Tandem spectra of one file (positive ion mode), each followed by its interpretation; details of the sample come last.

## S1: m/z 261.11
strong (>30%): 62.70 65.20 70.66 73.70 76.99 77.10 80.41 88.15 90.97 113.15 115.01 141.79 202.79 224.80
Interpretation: Ion formula probably C13H18NaO4+. Another ion of the same compound would help confirm this. The spectrum may be mixed. Elutes at 25.5 min. CE 30.

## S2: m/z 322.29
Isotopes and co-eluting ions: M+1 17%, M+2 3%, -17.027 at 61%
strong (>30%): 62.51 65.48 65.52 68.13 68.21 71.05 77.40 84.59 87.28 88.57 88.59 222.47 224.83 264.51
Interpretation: Composition C17H40NO4+; not identified further. This scan alone may not settle the call. Elutes at 24.1 min. CE 30.

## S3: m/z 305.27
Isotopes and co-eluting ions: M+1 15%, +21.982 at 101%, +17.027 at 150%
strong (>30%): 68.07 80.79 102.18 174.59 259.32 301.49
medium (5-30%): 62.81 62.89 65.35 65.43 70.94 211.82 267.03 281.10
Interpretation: Composition C17H37O4+; not identified further. This scan alone may not settle the call. Elutes at 24.1 min. CE 30.

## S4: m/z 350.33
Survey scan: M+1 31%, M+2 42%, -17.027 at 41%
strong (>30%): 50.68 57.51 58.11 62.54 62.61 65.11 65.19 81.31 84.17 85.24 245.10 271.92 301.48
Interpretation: Composition C19H44NO4+; not identified further. This scan alone may not settle the call. Elutes at 24.8 min. CE 30.

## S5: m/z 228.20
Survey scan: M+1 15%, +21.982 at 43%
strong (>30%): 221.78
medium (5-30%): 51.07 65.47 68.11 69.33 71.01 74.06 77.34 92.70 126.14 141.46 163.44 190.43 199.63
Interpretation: Composition C13H26NO2+; not identified further. This scan alone may not settle the call. Elutes at 24.8 min. CE 30.

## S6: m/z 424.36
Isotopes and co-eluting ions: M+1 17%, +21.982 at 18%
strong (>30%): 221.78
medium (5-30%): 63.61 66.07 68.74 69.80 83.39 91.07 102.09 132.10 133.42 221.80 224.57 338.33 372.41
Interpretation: Composition C22H50NO6+; not identified further. This scan alone may not settle the call. Elutes at 24.9 min. CE 30.

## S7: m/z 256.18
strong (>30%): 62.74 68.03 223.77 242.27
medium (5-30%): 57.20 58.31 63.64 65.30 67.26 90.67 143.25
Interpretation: Composition C10H26NO6+; not identified further. Another ion of the same compound would help confirm this. The spectrum may be mixed. Elutes at 25.8 min. CE 30.

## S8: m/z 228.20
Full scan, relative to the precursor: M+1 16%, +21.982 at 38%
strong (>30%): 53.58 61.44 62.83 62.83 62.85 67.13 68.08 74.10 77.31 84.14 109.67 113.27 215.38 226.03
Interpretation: Composition C13H26NO2+; not identified further. This scan alone may not settle the call. Elutes at 24.2 min. CE 30.

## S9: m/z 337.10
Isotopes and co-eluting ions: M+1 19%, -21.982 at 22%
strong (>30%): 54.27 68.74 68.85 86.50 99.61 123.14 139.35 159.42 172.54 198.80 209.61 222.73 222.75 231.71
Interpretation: Ion formula probably C18H18NaO5+. Another ion of the same compound would help confirm this. Elutes at 26.4 min. CE 30.

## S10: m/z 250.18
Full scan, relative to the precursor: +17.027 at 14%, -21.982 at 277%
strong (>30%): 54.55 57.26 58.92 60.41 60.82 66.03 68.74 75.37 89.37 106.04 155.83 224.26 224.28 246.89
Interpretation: Composition C13H25NNaO2+; not identified further. Another ion of the same compound would help confirm this. Elutes at 25.2 min. CE 30.

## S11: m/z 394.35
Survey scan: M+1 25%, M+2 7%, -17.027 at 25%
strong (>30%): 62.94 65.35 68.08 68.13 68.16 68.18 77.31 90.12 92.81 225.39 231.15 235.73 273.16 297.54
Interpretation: Composition C21H48NO5+; not identified further. This scan alone may not settle the call. Elutes at 24.3 min. CE 30.

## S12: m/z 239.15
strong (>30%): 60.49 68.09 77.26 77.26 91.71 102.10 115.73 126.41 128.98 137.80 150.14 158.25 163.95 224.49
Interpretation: Composition C10H23O6+; not identified further. This scan alone may not settle the call. The spectrum may be mixed. Elutes at 25.6 min. CE 30.

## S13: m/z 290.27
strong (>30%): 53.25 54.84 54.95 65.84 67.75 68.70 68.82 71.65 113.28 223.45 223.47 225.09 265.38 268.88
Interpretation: Ion formula probably C16H36NO3+. This scan alone may not settle the call. The spectrum may be mixed. Elutes at 26.0 min. CE 30.

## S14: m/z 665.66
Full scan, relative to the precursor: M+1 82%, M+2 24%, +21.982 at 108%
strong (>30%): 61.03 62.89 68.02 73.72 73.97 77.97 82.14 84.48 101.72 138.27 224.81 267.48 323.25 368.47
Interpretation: Ion formula probably C42H85N2O3+. This scan alone may not settle the call. Elutes at 24.7 min. CE 30.

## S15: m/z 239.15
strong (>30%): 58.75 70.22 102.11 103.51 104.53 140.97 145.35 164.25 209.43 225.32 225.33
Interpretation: Composition C10H23O6+; not identified further. This scan alone may not settle the call. The spectrum may be mixed. Elutes at 25.3 min. CE 30.

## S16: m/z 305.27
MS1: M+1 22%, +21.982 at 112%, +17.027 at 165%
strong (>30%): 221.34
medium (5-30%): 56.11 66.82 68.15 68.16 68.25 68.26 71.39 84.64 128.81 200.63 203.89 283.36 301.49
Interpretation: Composition C17H37O4+; not identified further. This scan alone may not settle the call. Elutes at 25.0 min. CE 30.

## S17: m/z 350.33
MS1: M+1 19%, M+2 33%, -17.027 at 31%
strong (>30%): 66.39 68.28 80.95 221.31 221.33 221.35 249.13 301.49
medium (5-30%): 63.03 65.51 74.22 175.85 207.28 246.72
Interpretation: Ion formula probably C19H44NO4+. This scan alone may not settle the call. Elutes at 24.1 min. CE 30.

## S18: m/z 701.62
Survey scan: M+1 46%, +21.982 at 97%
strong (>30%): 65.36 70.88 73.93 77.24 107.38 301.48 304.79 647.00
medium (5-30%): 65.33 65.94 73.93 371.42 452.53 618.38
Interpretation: Ion formula probably C42H82N2NaO4+. Another ion of the same compound would help confirm this. Elutes at 24.3 min. CE 30.

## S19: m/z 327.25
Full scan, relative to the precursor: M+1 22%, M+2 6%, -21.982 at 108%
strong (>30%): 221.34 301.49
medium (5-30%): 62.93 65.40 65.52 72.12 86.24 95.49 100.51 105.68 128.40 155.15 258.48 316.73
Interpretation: Composition C17H36NaO4+; not identified further. Another ion of the same compound would help confirm this. Elutes at 25.1 min. CE 30.

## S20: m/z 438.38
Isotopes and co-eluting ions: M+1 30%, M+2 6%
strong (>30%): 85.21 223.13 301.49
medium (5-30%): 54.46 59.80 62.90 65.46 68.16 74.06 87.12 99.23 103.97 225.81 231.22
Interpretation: Composition C23H52NO6+; not identified further. This scan alone may not settle the call. Elutes at 24.5 min. CE 30.

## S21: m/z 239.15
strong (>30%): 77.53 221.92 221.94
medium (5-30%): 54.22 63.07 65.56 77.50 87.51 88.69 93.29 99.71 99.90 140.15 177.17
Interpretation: Composition C10H23O6+; not identified further. This scan alone may not settle the call. The spectrum may be mixed. Elutes at 25.2 min. CE 30.

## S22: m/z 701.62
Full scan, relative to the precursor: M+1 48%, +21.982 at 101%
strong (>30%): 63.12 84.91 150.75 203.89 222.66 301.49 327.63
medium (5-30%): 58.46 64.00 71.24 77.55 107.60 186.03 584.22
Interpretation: Ion formula probably C42H82N2NaO4+. Another ion of the same compound would help confirm this. Elutes at 25.0 min. CE 30.

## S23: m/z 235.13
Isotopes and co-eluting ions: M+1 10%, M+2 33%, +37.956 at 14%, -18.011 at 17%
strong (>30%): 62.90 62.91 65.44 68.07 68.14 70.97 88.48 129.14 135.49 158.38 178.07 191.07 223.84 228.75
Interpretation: Ion formula probably C12H20NaO3+. Another ion of the same compound would help confirm this. Elutes at 25.9 min. CE 30.

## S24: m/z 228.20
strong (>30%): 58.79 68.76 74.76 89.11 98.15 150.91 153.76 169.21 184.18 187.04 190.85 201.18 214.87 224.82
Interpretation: Ion formula probably C13H26NO2+. This scan alone may not settle the call. The spectrum may be mixed. Elutes at 25.9 min. CE 30.

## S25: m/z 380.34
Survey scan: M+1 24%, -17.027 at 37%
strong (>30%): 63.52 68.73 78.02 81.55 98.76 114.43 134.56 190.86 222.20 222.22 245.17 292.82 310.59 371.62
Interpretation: Ion formula probably C20H46NO5+. This scan alone may not settle the call. Elutes at 24.7 min. CE 30.

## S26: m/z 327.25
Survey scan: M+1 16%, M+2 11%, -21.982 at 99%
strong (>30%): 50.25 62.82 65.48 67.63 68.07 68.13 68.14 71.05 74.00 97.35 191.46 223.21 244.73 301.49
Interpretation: Composition C17H36NaO4+; not identified further. Another ion of the same compound would help confirm this. Elutes at 24.1 min. CE 30.

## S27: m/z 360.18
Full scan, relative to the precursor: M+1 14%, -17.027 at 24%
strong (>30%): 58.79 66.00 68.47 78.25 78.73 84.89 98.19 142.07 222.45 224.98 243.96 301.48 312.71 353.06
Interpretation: Ion formula probably C20H26NO5+. This scan alone may not settle the call. Elutes at 26.3 min. CE 30.

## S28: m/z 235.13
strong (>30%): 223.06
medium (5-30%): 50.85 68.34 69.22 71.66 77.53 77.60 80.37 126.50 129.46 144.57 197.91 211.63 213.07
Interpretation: Ion formula probably C12H20NaO3+. Another ion of the same compound would help confirm this. The spectrum may be mixed. Elutes at 25.4 min. CE 30.

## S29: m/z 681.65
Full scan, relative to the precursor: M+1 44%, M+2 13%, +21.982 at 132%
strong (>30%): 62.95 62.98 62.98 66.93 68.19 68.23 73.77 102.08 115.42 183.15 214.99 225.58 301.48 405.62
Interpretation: Composition C42H85N2O4+; not identified further. This scan alone may not settle the call. Elutes at 24.8 min. CE 30.

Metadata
MS platform: Thermo Q Exactive HF-X Orbitrap
Method: reversed phase C30, polarity switching
Run type: pooled QC
Sample metadata: chromatography: Reversed phase; Thermo Accucore C30 (150 x 2.1 mm, 2.6 µm); material: Blood (plasma); sec fraction: QC Pool; sample source: Plasma VLDL Fraction
Data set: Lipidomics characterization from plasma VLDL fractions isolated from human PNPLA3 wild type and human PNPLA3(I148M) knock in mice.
